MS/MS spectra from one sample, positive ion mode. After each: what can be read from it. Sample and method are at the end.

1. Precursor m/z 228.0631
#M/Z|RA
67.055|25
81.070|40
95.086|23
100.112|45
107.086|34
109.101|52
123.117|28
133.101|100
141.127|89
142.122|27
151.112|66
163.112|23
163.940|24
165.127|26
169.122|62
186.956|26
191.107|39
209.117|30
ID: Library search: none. No confident formula. By mass alone: 81.070 C6H9+, 67.055 C5H7+. RT 154 s.

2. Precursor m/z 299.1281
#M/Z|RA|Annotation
71.086|6|C5H11+
81.070|6|C6H9+
93.070|6|C7H9+
95.086|9|C7H11+
107.049|16|C7H7O+
109.101|9|C8H13+
111.080|6|C7H11O+
128.071|5|
133.065|21|C9H9O+
133.101|6|C10H13+
155.107|16|
158.081|7|
235.132|15|
263.105|7|
263.129|5|
263.164|5|
280.191|16|
299.128|100|precursor
ID: Likely formula C18H18O4 ([M+H]+, ion C18H19O4+). RT 178 s.
Structure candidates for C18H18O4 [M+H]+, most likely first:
- Enterolactone, O=C1OCC(Cc2cccc(O)c2)C1Cc1cccc(O)c1, p=44%
- c1ccc2c(c1)CCC(OOC1CCc3ccccc3O1)O2, p=6%
- 3,4-bis[(4-hydroxyphenyl)methyl]oxolan-2-one, O=C1OCC(Cc2ccc(O)cc2)C1Cc1ccc(O)cc1, p=5%
- something else, p=45%

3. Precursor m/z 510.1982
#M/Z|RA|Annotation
156.077|14|
227.059|12|
245.069|100|C13H11NO4+•
247.002|4|
263.080|59|C13H13NO5+•
268.086|37|
270.099|21|
273.074|7|
273.099|5|
286.096|13|
325.026|15|
343.038|5|
348.042|11|
405.164|6|
429.087|13|
447.098|5|
470.114|12|
510.197|12|precursor
ID: Tentative composition C24H32NO11+. This ion alone may not settle the call. RT 161 s.

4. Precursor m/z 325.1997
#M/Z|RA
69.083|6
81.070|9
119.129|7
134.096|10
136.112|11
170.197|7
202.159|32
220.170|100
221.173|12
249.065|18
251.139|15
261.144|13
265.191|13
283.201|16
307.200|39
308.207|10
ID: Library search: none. No confident formula. By mass alone: 136.112 C9H14N+, 134.096 C9H12N+, 119.129 C4H15N4+, 81.070 C6H9+. RT 188 s.

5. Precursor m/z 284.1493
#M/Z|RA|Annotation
67.055|12|C5H7+
69.070|15|C5H9+
79.055|12|C6H7+
81.070|13|C6H9+
83.060|27|
87.044|16|C4H7O2+
91.054|12|C7H7+
93.070|71|C7H9+
107.086|29|C8H11+
112.076|10|C6H10NO+
117.070|11|C9H9+
135.080|100|C9H11O+
136.084|10|
155.107|11|C9H15O2+
159.076|12|
175.112|10|C12H15O+
203.065|14|
266.175|61|
ID: Tentative composition C14H22NO5+. RT 188 s.
Structure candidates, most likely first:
- C=C(C)C(=O)OC1C(O)C2CCC1C1C(=O)OCC21 as [M+NH4]+, p=8%
- CCNC(=O)OC1OC=C(C(=O)OC)C2CCC(C)C12 as [M+H]+, p=6%
- something else, p=86%

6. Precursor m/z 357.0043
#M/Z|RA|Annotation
60.081|7|
85.029|69|C4H5O2+
95.085|7|
133.102|12|
135.117|30|
154.061|7|
180.101|7|
182.118|100|
233.116|9|
246.073|7|
251.126|10|
261.232|8|
277.048|88|C15H10NaO4+ loss of SO3
339.125|8|
ID: Likely formula C15H10O7S ([M+Na]+, ion C15H10NaO7S+). This ion alone may not settle the call. RT 161 s.

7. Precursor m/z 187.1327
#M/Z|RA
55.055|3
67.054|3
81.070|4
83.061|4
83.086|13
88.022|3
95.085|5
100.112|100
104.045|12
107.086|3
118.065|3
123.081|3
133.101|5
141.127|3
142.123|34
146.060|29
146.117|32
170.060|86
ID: Tentative composition C10H19O3+. Some main peaks are unassigned, so the spectrum may be mixed. RT 157 s.

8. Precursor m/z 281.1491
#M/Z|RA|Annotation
84.081|4|C5H10N+
134.096|100|C9H12N+
135.100|11|
148.112|56|C10H14N+
149.116|6|
175.123|14|C11H15N2+
176.107|44|C11H14NO+
177.110|6|
193.133|6|C11H17N2O+ loss of C3H4O3
197.128|15|C10H17N2O2+ loss of C4H4O2
211.144|18|C11H19N2O2+ loss of C3H2O2
221.129|11|C12H17N2O2+ loss of C2H4O2
239.139|41|C12H19N2O3+ loss of C2H2O
240.142|6|
253.154|44|C13H21N2O3+ loss of CO
254.158|8|
263.139|5|C14H19N2O3+ loss of H2O
281.150|16|precursor
ID: Likely formula C14H20N2O4 ([M+H]+, ion C14H21N2O4+). Likely class: Carboxylic acids and derivatives. RT 167 s.
Structure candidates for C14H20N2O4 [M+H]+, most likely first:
- CC(=O)NC(CCCCn1c(C)ccc1C=O)C(=O)O (in silico), p=14%
- CC(=O)NC1C=CC(CCC(NC(C)=O)C(=O)O)C=C1, p=9%
- CC(=O)NC(CCCCn1cccc1C(C)=O)C(=O)O (in silico), p=4%
- something else, p=73%

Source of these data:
Sample origin: Rattus norvegicus
Instrument: Q Exactive
Preparation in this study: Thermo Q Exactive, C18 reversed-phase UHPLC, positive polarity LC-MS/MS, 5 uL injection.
Material: urine
Method: C18 RP-UHPLC, Q Exactive, positive mode
Keywords: Urine, Plasma, metabolomics
